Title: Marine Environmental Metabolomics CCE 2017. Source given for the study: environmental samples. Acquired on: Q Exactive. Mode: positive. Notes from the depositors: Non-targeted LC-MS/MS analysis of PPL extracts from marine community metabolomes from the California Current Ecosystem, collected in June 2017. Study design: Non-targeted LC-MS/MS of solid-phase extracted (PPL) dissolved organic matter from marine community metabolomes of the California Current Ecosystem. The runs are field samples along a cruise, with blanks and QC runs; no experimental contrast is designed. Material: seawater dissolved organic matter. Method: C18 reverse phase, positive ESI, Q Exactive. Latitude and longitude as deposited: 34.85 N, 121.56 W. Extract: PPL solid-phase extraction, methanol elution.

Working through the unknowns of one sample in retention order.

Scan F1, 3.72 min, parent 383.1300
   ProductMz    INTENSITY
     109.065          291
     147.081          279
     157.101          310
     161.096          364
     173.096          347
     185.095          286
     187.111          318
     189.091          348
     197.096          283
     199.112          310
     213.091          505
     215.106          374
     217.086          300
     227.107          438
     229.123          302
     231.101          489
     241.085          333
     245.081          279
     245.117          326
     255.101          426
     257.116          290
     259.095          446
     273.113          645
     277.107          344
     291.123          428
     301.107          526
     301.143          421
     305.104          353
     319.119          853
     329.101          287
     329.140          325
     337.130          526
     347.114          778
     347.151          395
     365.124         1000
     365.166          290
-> Likely calcium adduct ion: CaC18H28O4Cl+. Confidence 0.62.

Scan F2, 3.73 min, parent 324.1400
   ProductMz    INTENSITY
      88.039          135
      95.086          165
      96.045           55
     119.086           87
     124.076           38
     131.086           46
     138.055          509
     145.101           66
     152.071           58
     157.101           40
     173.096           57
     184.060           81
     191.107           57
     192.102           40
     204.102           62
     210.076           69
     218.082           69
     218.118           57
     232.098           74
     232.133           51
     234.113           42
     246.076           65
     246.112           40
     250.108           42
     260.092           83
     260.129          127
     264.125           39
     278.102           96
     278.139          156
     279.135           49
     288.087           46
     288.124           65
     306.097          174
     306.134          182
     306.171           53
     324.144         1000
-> Small ions: 157.101 C12H13+, 152.071 C8H10NO2+, 138.055 C7H8NO2+, 131.086 C10H11+, 124.076 C7H10NO+, 119.086 C9H11+, 96.045 C5H6NO+, 95.086 C7H11+, 88.039 C3H6NO2+. Formula: undetermined. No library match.

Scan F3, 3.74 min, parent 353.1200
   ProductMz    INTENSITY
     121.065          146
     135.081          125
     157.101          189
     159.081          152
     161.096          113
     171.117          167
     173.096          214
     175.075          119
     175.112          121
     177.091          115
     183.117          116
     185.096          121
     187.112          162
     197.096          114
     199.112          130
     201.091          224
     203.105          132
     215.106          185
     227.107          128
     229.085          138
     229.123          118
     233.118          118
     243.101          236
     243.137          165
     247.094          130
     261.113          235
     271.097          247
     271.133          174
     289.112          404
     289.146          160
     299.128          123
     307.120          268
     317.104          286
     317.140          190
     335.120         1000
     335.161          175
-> Likely calcium adduct ion: CaC15H25N2O3S+. Confidence 0.66.

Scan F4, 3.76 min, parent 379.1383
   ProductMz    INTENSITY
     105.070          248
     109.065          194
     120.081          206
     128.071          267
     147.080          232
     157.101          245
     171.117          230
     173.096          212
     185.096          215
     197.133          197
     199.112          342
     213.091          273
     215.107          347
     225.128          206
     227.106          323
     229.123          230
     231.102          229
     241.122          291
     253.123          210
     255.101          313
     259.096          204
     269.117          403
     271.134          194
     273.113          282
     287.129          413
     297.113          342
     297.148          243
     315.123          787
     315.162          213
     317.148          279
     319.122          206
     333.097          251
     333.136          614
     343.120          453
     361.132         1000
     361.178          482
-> Precursor loses C2H6O to 333.097, CH2O2 + H2O to 315.123. Small ions: 171.117 C13H15+, 157.101 C12H13+, 128.071 C6H10NO2+, 120.081 C8H10N+, 109.065 C7H9O+, 105.070 C8H9+. Commonly read as 120.081 (phenylalanine immonium), though other structures fit. Formula: undetermined. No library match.

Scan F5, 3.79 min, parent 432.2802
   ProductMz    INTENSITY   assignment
      87.044           48    C4H7O2+
      89.060         1000 C4H9O2+ from *CCOCCO
     133.086          713
     177.112          210 C8H17O4+ from *CCOCCOCCOCCO
     415.254          181 C18H39O10+ (NH3 lost)
-> [M+NH4]+ of C18H38O10, probably Nonaethylene glycol, OCCOCCOCCOCCOCCOCCOCCOCCOCCO. Class: Organooxygen compounds. Confidence 0.88.
Candidates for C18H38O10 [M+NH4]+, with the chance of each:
Nonaethylene glycol, OCCOCCOCCOCCOCCOCCOCCOCCOCCO 0.88
other 0.12

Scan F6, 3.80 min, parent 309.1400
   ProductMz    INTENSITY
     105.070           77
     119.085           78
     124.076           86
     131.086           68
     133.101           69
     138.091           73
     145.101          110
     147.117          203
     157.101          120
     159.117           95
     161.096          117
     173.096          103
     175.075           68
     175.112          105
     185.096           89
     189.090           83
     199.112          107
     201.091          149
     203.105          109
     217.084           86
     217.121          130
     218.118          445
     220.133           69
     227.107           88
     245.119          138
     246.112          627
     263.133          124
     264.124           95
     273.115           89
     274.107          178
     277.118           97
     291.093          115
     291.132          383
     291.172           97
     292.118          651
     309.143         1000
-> Small ions: 157.101 C12H13+, 138.091 C8H12NO+, 131.086 C10H11+, 124.076 C7H10NO+, 119.085 C9H11+, 105.070 C8H9+. Formula: undetermined. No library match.

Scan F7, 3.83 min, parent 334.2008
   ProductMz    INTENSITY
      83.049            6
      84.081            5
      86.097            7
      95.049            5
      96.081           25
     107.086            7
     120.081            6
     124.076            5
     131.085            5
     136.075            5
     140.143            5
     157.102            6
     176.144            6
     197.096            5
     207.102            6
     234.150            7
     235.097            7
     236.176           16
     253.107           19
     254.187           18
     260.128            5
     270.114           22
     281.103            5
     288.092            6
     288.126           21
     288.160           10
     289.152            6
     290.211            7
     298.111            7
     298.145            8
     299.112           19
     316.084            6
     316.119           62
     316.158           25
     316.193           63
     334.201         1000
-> Ion C19H28NO4+, likely [M+H]+ of C19H27NO4; structure open.

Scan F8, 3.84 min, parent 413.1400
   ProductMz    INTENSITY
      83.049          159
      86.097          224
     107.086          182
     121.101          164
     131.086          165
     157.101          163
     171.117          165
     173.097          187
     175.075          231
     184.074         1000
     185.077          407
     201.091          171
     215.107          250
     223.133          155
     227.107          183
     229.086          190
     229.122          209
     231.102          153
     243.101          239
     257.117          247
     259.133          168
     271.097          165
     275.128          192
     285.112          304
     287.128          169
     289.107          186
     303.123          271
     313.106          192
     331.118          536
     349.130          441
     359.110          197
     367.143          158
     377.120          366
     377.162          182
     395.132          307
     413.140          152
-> Likely calcium adduct ion: CaC14H31NO8S+. A better scan would help confirm this. Confidence 0.84.

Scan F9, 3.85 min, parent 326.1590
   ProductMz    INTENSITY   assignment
      88.039           70   C3H6NO2+
     119.086           81     C9H11+
     124.075           53   C7H10NO+
     133.101           56
     159.081           59   C11H11O+
     159.117           56    C12H15+
     162.091          253  C10H12NO+
     173.096           63   C12H13O+
     191.107           56  C12H15O2+
     202.122           81  C13H16NO+
     206.081          320 C11H12NO3+
     216.104           56
     220.097           82 C12H14NO3+
     220.133           90 C13H18NO2+
     234.112          143 C13H16NO3+ (C3H8O3 lost)
     236.128           63 C13H18NO3+ (C3H6O3 lost)
     244.099           52
     244.169           59
     248.092          785 C13H14NO4+ (C3H10O2 lost)
     248.128          154 C14H18NO3+ (C2H6O3 lost)
     262.109          160
     262.144           62 C15H20NO3+ (CH2O2 + H2O lost)
     266.102         1000 C13H16NO5+ (C3H8O lost)
     266.138          162 C14H20NO4+ (C2H4O2 lost)
     276.086           59
     280.118          164 C14H18NO5+ (C2H6O lost)
     280.152          108
     290.103          154
     290.139           85 C16H20NO4+ (2 H2O lost)
     290.175           68
     294.097           71
     308.113          434
     308.149          297 C16H22NO5+ (H2O lost)
     308.186           92
     309.136           93
     326.160          494 C16H24NO6+ precursor
-> Ion C16H24NO6+, likely [M+H]+ of C16H23NO6; structure open. Confidence 0.81.

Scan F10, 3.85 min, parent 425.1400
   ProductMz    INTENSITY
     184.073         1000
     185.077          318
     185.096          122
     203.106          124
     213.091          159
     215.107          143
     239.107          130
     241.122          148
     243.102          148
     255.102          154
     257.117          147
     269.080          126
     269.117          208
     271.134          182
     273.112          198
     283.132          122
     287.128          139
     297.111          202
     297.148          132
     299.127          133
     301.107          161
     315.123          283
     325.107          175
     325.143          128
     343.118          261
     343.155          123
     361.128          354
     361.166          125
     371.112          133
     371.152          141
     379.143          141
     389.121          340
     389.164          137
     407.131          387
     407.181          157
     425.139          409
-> Likely calcium adduct ion: CaC15H31NO8S+. A better scan would help confirm this. Confidence 0.69.

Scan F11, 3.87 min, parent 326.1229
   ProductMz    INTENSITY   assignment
      88.039           45   C3H6NO2+
      95.085           43     C7H11+
     107.085           45     C8H11+
     119.086           47     C9H11+
     133.101           44
     152.070           42  C8H10NO2+
     161.096           42   C11H13O+
     162.091          202  C10H12NO+
     202.087           62 C12H12NO2+
     202.123           78  C13H16NO+
     203.106           55  C13H15O2+
     206.081          328 C11H12NO3+
     216.101           64 C13H14NO2+
     218.118           47 C13H16NO2+
     220.098           61 C12H14NO3+
     220.133           50 C13H18NO2+
     234.113           67 C13H16NO3+ (C2H4O4 lost)
     244.170           51
     248.092          721 C13H14NO4+ (C2H6O3 lost)
     248.128           96 C14H18NO3+ (CH2O4 lost)
     262.106          114 C14H16NO4+ (CH2O2 + H2O lost)
     262.142           90
     266.102         1000 C13H16NO5+ (C2H4O2 lost)
     266.137           97
     280.122          127
     280.150          123
     290.103          137 C15H16NO5+ (2 H2O lost)
     290.139           70
     290.176           55
     291.123           53
     294.097           44 C14H16NO6+ (CH4O lost)
     308.113          299 C15H18NO6+ (H2O lost)
     308.149          191
     308.186           79
     309.134           74
     326.123          368 C15H20NO7+ precursor
-> Tentatively O=C(O)CCCC(NC(Cc1ccc(O)cc1)C(=O)O)C(=O)O or a related isomer (C15H19NO7, [M+H]+). Confidence 0.56.
Candidates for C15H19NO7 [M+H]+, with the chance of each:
O=C(O)CCCC(NC(Cc1ccc(O)cc1)C(=O)O)C(=O)O 0.28
CC(=O)OC(C)C(NC(Cc1ccc(O)cc1)C(=O)O)C(=O)O 0.18
other 0.54

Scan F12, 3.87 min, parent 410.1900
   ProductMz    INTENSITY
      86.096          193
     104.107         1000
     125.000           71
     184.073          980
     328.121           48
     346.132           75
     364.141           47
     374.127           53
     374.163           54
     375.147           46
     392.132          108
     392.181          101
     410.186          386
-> Precursor loses H2O to 392.181. Small ions: 104.107 C5H14NO+, 86.096 C5H12N+. Commonly read as 104.107 (choline), though other structures fit. Formula: undetermined. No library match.

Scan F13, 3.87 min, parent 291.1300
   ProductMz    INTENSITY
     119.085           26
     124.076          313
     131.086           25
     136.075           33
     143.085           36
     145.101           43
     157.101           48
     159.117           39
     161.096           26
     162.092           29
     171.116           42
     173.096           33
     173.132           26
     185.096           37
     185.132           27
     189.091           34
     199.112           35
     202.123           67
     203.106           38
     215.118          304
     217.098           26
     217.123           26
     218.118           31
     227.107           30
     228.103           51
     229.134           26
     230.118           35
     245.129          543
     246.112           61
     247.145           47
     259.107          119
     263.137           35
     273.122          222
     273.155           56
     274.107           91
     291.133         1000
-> Small ions: 136.075 C8H10NO+, 124.076 C7H10NO+. Formula: undetermined. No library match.

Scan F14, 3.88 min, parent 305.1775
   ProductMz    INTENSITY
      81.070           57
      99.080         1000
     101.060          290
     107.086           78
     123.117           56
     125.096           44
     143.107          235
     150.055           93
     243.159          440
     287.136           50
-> Small ions: 143.107 C8H15O2+, 123.117 C9H15+, 107.086 C8H11+, 101.060 C5H9O2+, 99.080 C6H11O+, 81.070 C6H9+. Tentative formulas, best first: C15H29O4S+ (74% of fragment height). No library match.

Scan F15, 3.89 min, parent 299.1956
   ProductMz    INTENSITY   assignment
      81.070           71      C6H9+
      93.070           87      C7H9+
      95.086           86     C7H11+
      98.060          165    C5H8NO+
     105.070           64      C8H9+
     107.086           87     C8H11+
     116.071          102  C5H10NO2+
     121.065          114     C8H9O+
     121.101          126     C9H13+
     131.086           95    C10H11+
     137.096           70    C9H13O+
     145.101           72
     147.080           70   C10H11O+
     149.096          354   C10H13O+
     151.075           55   C9H11O2+
     161.096           75   C11H13O+
     165.091           71  C10H13O2+
     166.123           64  C10H16NO+
     167.107          111  C10H15O2+
     175.075           83
     189.091          101  C12H13O2+
     191.107           67  C12H15O2+
     193.086           96
     207.101          127 C12H15O3+ (C3H12N2O lost)
     217.087           85
     217.123           62 C14H17O2+ (CH10N2O2 lost)
     221.081           63
     235.096          123
     235.133           55 C14H19O3+ (CH8N2O lost)
     253.106          172
     263.089           84
     264.159          144 C15H22NO3+ (H2O + NH3 lost)
     281.098           83
     281.185           92
     282.138           56
     299.197         1000 C15H27N2O4+ precursor
-> Best ion formula, uncertain: C15H27N2O4+. This ion alone may not settle the call. Confidence 0.67.

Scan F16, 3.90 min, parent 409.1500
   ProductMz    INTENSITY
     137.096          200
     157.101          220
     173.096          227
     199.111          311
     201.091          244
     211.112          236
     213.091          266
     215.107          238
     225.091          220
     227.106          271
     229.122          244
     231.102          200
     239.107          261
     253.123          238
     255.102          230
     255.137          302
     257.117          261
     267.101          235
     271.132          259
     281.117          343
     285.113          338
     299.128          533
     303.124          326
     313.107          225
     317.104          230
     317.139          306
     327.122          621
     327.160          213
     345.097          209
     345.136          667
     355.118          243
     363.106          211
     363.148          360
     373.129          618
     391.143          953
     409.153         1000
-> Precursor loses 2 H2O to 373.129, 3 H2O to 355.118. Small ions: 157.101 C12H13+, 137.096 C9H13O+. Formula: undetermined. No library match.
